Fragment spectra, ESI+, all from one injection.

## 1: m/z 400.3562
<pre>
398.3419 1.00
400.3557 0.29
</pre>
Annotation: Ion formula C27H46NO+; adduct and structure open. A better scan would help confirm this. RT 4.4 min.

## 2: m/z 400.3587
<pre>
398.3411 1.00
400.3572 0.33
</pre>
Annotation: Tentative composition C27H46NO+. A better scan would help confirm this. RT 4.5 min.

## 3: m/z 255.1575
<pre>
102.9693 0.09
133.0845 0.09
139.0729 0.15 C6H12NaO2+ (loss of C6H12O2)
145.0518 0.10
167.1450 0.14
179.1482 0.15
192.0500 0.08
195.1372 1.00 C12H19O2+ (loss of H5NaO2)
199.0865 0.09
201.8741 0.10
</pre>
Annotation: Tentative composition C12H24NaO4+. RT 4.5 min.

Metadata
Source: Homo sapiens
Mass spectrometer: maXis
Study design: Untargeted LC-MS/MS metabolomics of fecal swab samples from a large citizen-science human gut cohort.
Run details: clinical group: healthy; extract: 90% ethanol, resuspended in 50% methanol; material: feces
Study: AmericanGut3K dataset
